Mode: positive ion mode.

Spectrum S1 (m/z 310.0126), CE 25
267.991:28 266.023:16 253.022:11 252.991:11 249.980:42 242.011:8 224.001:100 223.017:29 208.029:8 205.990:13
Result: Reads as inorganic or metal-containing ion. A better scan would help confirm this. Confidence 0.78.

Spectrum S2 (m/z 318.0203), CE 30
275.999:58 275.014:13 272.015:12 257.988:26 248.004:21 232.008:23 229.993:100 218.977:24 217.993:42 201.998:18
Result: Mass differences fit HNCO to 275.014, CH2O2 to 272.015.

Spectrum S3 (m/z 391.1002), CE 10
391.099:100[precursor] 373.996:5 331.032:8 303.990:4 275.994:5 274.988:14 215.068:87[C11H12NaO3+] 167.034:4[C8H7O4+] 149.023:7[C8H5O3+] 144.044:4
Result: Ion C17H20NaO9+, likely [M+Na]+ of C17H20O9; structure open. Confidence 0.78.

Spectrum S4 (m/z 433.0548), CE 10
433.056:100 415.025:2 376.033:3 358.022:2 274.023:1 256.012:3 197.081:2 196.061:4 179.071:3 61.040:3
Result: Unassigned.

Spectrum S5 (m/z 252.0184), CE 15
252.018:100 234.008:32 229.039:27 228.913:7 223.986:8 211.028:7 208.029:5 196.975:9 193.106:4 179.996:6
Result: Mass differences fit H2O to 234.008, CO2 to 208.029.

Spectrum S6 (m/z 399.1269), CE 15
399.126:100[precursor] 376.036:18 358.024:10 355.137:60[C15H24NaO8+ (loss of CO2)] 255.195:12 223.094:85[C10H16NaO4+] 223.060:18[C11H11O5+] 179.104:33[C9H16NaO2+] 144.044:15 129.055:15[C6H9O3+]
Result: Ion formula probably C16H24NaO10+. A better scan would help confirm this. Confidence 0.86.

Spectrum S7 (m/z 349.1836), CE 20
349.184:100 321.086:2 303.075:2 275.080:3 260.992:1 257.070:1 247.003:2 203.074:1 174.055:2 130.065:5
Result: Ion formula probably C14H30NaO8+. This ion alone may not settle the call.

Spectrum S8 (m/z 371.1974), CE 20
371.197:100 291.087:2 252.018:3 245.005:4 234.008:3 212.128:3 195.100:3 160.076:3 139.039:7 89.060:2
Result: By mass alone: 139.039 C7H7O3+, 89.060 C4H9O2+. Often a marker: 89.060 (polyethylene glycol unit); isomers are possible.

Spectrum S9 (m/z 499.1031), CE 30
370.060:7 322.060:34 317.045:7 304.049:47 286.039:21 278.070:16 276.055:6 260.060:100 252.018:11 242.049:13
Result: Candidate ion formulas, none certain: C20H23N2O11S+ 0.22.

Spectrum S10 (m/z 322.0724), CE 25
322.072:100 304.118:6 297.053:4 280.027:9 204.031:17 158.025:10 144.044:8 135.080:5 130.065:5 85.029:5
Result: By mass alone: 135.080 C9H11O+, 130.065 C9H8N+, 85.029 C4H5O2+. Often a marker: 130.065 (indole methylene); isomers are possible.

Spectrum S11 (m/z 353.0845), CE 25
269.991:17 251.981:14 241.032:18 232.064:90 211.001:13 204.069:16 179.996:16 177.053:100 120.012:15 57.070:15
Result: Mass differences fit C6H8O6 to 177.053. By mass alone: 57.070 C4H9+.

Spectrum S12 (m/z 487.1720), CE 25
414.975:5 412.060:10 384.967:10 381.658:5 366.958:9 341.026:5 311.139:100[C18H19N2O3+] 283.144:7[C17H19N2O2+] 177.055:11[C10H9O3+] 120.081:7[C8H10N+]
Result: Ion C24H27N2O9+, likely [M+H]+ of C24H26N2O9; structure open. A better scan would help confirm this. Confidence 0.88.
Possible structures for C24H26N2O9 [M+H]+ (probability): O=C1NC(Cc2ccc(OC3OC(C(=O)O)C(O)C(O)C3O)cc2)C(=O)NC1Cc1ccccc1 (in silico): 0.16; none of these: 0.84

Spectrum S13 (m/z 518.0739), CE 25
382.021:66 338.032:96 305.010:44 279.030:100[C13H8FO6+] 270.989:88[C11H3ClF3N2O+] 269.991:40 252.978:90 196.061:42 194.002:49 121.029:58
Result: Ion formula probably C21H17ClF4N3O6+. Confidence 0.56.

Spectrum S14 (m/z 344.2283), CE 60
168.066:64[C8H10NO3+] 144.044:15 130.065:30 112.039:10 95.085:18[C7H11+] 91.054:19[C7H7+] 89.060:100[C4H9O2+] 85.028:23[C4H5O2+] 81.070:10[C6H9+] 56.965:22
Result: Ion formula probably C14H34NO8+. Confidence 0.90.

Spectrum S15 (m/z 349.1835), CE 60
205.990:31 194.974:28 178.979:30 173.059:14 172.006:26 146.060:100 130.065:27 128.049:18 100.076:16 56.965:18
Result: Ion formula probably C14H30NaO8+. This ion alone may not settle the call. Much of the strong signal is not assigned to this ion.

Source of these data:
Organism listed for the study: Homo sapiens
Title: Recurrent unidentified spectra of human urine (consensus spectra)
